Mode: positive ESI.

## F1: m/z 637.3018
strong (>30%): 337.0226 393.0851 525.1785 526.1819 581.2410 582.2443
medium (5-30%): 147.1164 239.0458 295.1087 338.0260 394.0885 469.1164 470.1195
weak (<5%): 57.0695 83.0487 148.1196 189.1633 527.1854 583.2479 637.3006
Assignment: Peaks explained: 581.2410 C29H43O8P2+, 525.1785 C25H35O8P2+. Best ion formula, uncertain: C33H51O8P2+. (p = 0.58). Elutes at 20.6 min.
Ranked candidates for C33H50O8P2 [M+H]+: CC(C)(C)c1ccc(OP2(=O)OCC3(CO2)COP(=O)(Oc2ccc(C(C)(C)C)cc2C(C)(C)C)OC3)c(C(C)(C)C)c1 (0.47); other (0.53)

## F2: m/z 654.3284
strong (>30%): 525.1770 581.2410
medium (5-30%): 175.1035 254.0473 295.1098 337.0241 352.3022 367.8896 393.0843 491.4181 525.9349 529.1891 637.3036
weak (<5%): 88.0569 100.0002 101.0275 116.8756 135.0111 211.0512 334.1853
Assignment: Main product ions: 581.2410 C29H43O8P2+, 525.1770 C25H35O8P2+, 393.0843 C15H23O8P2+. [M+NH4]+ of C33H50O8P2; best candidate, uncertain: CC(C)(C)c1ccc(OP2(=O)OCC3(CO2)COP(=O)(Oc2ccc(C(C)(C)C)cc2C(C)(C)C)OC3)c(C(C)(C)C)c1. (p = 0.67). Elutes at 20.6 min.
Ranked candidates for C33H50O8P2 [M+NH4]+: CC(C)(C)c1ccc(OP2(=O)OCC3(CO2)COP(=O)(Oc2ccc(C(C)(C)C)cc2C(C)(C)C)OC3)c(C(C)(C)C)c1 (0.67); other (0.33)

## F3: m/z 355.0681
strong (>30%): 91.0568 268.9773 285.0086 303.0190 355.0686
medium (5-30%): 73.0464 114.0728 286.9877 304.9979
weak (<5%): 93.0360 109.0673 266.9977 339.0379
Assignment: Reads as siloxane background ion. This scan alone may not settle the call. (p = 0.93). Elutes at 20.9 min.

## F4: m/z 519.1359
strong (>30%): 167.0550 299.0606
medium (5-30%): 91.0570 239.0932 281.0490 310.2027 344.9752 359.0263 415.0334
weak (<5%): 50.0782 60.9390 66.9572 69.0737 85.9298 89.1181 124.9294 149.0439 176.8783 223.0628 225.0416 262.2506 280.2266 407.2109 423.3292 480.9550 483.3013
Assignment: Reads as siloxane background ion. (p = 0.95). Elutes at 20.9 min.

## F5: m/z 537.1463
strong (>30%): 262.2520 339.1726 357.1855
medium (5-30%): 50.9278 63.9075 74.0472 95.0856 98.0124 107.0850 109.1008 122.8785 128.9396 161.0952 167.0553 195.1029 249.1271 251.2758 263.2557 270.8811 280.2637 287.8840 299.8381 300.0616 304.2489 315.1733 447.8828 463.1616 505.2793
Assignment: By mass alone: 167.0553 C6H7N4O2+, 161.0952 C11H13O+, 109.1008 C8H13+, 107.0850 C8H11+, 95.0856 C7H11+. Elutes at 20.9 min.

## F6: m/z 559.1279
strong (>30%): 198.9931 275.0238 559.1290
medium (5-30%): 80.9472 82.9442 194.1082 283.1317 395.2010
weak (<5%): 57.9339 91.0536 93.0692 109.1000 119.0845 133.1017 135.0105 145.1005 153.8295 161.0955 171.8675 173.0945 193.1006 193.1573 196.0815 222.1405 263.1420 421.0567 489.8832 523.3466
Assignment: By mass alone: 145.1005 C11H13+, 91.0536 C7H7+. Elutes at 20.9 min.

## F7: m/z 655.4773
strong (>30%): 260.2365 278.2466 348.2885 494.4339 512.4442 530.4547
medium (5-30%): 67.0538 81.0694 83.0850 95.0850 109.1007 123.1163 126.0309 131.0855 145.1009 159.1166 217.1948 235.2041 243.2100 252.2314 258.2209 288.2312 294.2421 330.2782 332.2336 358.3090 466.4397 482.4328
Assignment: Likely formula C36H67N2O6P ([M+H]+, ion C36H68N2O6P+). This scan alone may not settle the call. (p = 0.77). Elutes at 21.0 min.

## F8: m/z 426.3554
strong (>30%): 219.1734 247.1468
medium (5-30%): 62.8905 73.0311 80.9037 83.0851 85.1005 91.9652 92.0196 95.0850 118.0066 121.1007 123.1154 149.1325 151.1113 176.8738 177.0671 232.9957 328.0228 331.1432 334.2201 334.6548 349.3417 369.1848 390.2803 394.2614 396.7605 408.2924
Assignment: Main product ions: 219.1734 C15H23O+, 123.1154 C9H15+, 121.1007 C9H13+, 83.0851 C6H11+. Best ion formula, uncertain: C25H48NO4+. Elutes at 21.1 min.

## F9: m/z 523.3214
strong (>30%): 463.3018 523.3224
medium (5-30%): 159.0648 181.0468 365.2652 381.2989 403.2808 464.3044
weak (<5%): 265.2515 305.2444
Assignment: Peaks explained: 463.3018 C25H44NaO6+, 403.2808 C23H40NaO4+, 381.2989 C23H41O4+, 365.2652 C20H38NaO4+. Likely formula C27H48O8 ([M+Na]+, ion C27H48NaO8+). (p = 1.00). Elutes at 21.2 min.
Ranked candidates for C27H48O8 [M+Na]+: 2,3-diacetyloxypropyl 12-acetyloxyoctadecanoate, CCCCCCC(CCCCCCCCCCC(=O)OCC(COC(C)=O)OC(C)=O)OC(C)=O (0.30); 1,3-diacetyloxypropan-2-yl 12-acetyloxyoctadecanoate, CCCCCCC(CCCCCCCCCCC(=O)OC(COC(C)=O)COC(C)=O)OC(C)=O (0.13); CCCCCCCC(CCCCCCCCCC(=O)OCC(COC(C)=O)OC(C)=O)OC(C)=O (0.10); 2,3-diacetyloxypropyl 10-acetyloxyoctadecanoate, CCCCCCCCC(CCCCCCCCC(=O)OCC(COC(C)=O)OC(C)=O)OC(C)=O (0.05); 2,3-diacetyloxypropyl 3-acetyloxyoctadecanoate, CCCCCCCCCCCCCCCC(CC(=O)OCC(COC(C)=O)OC(C)=O)OC(C)=O (0.04); other (0.38)

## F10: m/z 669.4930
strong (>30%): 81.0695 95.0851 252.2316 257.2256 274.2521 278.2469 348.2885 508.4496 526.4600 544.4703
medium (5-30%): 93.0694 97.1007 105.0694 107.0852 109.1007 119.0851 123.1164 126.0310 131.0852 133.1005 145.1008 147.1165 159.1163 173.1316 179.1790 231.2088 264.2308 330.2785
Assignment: Probably PE-Cer 35:4;O2, C37H69N2O6P, as [M+H]+. This scan alone may not settle the call. (p = 0.80). Elutes at 21.2 min.

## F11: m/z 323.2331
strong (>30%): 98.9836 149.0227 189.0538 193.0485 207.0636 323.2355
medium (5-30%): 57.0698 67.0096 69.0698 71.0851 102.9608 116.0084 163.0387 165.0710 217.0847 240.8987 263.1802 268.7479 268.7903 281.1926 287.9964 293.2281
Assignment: Best ion formula, uncertain: C16H36O4P+. This scan alone may not settle the call. Elutes at 21.4 min.

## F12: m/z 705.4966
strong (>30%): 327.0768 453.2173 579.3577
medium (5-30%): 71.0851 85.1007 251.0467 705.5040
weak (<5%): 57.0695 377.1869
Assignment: Fragment formulas: 579.3577 C36H52O4P+, 453.2173 C27H34O4P+, 327.0768 C18H16O4P+, 251.0467 C12H12O4P+, 85.1007 C6H13+, 71.0851 C5H11+. Best ion formula, uncertain: C45H70O4P+. Likely class: Organic phosphoric acids and derivatives. (p = 0.67). Elutes at 21.4 min.
Ranked candidates for C45H69O4P [M+H]+: tris(2-nonylphenyl) phosphate, CCCCCCCCCc1ccccc1OP(=O)(Oc1ccccc1CCCCCCCCC)Oc1ccccc1CCCCCCCCC (0.09); tris[2-(7-methyloctyl)phenyl] phosphate, CC(C)CCCCCCc1ccccc1OP(=O)(Oc1ccccc1CCCCCCC(C)C)Oc1ccccc1CCCCCCC(C)C (0.07); tris(4-nonylphenyl) phosphate, CCCCCCCCCc1ccc(OP(=O)(Oc2ccc(CCCCCCCCC)cc2)Oc2ccc(CCCCCCCCC)cc2)cc1 (0.07); CCCCCCC(C)(C)c1ccc(OP(=O)(Oc2ccc(C(C)(C)CCCCCC)cc2)Oc2ccc(C(C)(C)CCCCCC)cc2)cc1 (in silico) (0.04); other (0.73)

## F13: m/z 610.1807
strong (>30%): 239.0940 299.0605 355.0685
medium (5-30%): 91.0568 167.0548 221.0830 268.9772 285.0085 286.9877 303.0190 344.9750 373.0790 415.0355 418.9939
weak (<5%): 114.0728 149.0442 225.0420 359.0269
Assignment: Reads as siloxane background ion. (p = 0.95). Elutes at 21.5 min.

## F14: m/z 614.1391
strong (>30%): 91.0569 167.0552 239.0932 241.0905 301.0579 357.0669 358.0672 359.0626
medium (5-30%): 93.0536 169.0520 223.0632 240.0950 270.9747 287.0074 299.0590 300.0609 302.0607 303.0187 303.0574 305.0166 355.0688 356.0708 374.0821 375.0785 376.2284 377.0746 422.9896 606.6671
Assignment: No annotation. Elutes at 21.5 min.

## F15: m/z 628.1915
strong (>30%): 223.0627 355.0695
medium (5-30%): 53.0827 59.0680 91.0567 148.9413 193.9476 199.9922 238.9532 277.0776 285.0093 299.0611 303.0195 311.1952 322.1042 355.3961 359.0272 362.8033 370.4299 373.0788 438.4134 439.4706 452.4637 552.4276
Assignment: Reads as siloxane background ion. (p = 0.95). Elutes at 21.5 min.

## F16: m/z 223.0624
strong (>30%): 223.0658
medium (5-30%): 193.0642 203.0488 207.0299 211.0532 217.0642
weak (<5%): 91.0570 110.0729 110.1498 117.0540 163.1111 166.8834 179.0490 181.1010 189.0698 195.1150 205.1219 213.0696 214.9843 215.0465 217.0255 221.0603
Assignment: By mass alone: 117.0540 C5H9O3+. Elutes at 21.6 min.

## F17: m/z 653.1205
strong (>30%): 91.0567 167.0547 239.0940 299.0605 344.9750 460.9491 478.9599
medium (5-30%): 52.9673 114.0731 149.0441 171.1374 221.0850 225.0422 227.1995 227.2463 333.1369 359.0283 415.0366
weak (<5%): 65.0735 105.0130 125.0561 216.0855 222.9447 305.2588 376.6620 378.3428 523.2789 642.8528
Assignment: Reads as siloxane background ion. (p = 0.95). Elutes at 21.7 min.

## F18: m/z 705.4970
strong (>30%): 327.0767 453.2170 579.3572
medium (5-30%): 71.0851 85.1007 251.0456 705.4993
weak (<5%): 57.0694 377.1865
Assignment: Assigned ions: 579.3572 C36H52O4P+, 453.2170 C27H34O4P+, 327.0767 C18H16O4P+, 71.0851 C5H11+. Best ion formula, uncertain: C45H70O4P+. (p = 0.67). Elutes at 21.9 min.
Ranked candidates for C45H69O4P [M+H]+: tris(2-nonylphenyl) phosphate, CCCCCCCCCc1ccccc1OP(=O)(Oc1ccccc1CCCCCCCCC)Oc1ccccc1CCCCCCCCC (0.09); tris[2-(7-methyloctyl)phenyl] phosphate, CC(C)CCCCCCc1ccccc1OP(=O)(Oc1ccccc1CCCCCCC(C)C)Oc1ccccc1CCCCCCC(C)C (0.07); tris(4-nonylphenyl) phosphate, CCCCCCCCCc1ccc(OP(=O)(Oc2ccc(CCCCCCCCC)cc2)Oc2ccc(CCCCCCCCC)cc2)cc1 (0.07); CCCCCCC(C)(C)c1ccc(OP(=O)(Oc2ccc(C(C)(C)CCCCCC)cc2)Oc2ccc(C(C)(C)CCCCCC)cc2)cc1 (in silico) (0.04); other (0.73)

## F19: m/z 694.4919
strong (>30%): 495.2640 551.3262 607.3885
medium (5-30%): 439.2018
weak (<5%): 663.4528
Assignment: Tentative formulas, best first: C43H69NO4P+ 0.20. Elutes at 21.9 min.

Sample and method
Source given for the study: environmental samples
Mass spectrometer: LTQ Orbitrap Elite
Preparation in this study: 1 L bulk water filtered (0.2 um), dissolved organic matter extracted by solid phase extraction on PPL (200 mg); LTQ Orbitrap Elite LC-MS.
Study design: Bulk seawater dissolved organic matter from a diatom bloom time series (SeaScape2019 Bloom 1+2) was profiled by non-targeted metabolomics. Samples were collected on successive days, with blanks and QC runs.
Material: bulk seawater dissolved organic matter
Extract: solid phase extraction, PPL 200 mg
Title: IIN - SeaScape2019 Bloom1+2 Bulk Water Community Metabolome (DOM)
